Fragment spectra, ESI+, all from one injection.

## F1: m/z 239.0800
Strong (40-100%): 65.0383 [C5H5+]. Medium (10-40%): 120.0417; 77.0388 [C6H5+]; 75.0218; 51.0225 [C4H3+]. Weak (0-10%): 207.0846; 182.0713; 155.0562; 154.0707; 151.0465; 150.0461; 140.0449; 128.0569; 117.0557; 116.0455; 115.0514; 103.0364; 102.0414; 93.0557; 93.0327 [C6H5O+]; 91.0388; 90.0409; 89.0368; 78.0396; 74.0138; 66.0400; 52.0208.
Assignment: Tentative composition C14H11N2O2+. Another ion of the same compound would help confirm this. (p = 0.69). Retention 1.4 min.

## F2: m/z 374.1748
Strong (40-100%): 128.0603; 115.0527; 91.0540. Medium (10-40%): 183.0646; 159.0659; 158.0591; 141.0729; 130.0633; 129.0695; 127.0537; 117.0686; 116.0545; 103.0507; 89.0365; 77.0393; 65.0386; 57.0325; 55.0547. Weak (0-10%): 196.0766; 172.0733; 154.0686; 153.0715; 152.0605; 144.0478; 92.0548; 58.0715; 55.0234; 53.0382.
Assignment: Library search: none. Formula: undetermined. Small ions: 91.0540 C7H7+, 65.0386 C5H5+, 57.0325 C3H5O+, 55.0547 C4H7+. Retention 2.2 min.

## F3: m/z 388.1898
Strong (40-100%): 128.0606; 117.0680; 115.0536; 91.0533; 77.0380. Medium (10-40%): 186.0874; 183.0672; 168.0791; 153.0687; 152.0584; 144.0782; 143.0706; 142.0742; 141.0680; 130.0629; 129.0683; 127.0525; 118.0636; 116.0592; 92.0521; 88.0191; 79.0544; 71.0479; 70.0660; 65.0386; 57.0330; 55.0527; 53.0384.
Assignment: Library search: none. Tentative formulas, best first: C25H26NO3+, score 0.70. Assuming C25H26NO3+: assigned ions: 168.0791 C12H10N+, 153.0687 C12H9+, 143.0706 C7H11O3+, 141.0680 C11H9+, 129.0683 C10H9+, 127.0525 C10H7+, 118.0636 C8H8N+, 117.0680 C9H9+, 115.0536 C9H7+, 91.0533 C7H7+, 79.0544 C6H7+, 77.0380 C6H5+, 71.0479 C4H7O+, 70.0660 C4H8N+, 65.0386 C5H5+, 57.0330 C3H5O+, 55.0527 C4H7+, 53.0384 C4H5+. Retention 2.2 min.

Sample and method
Species: Antarctic bacteria
Mass spectrometer: Agilent QTOF
This injection: medium: M2; treatment: lipopolysaccharide (LPS)
Project: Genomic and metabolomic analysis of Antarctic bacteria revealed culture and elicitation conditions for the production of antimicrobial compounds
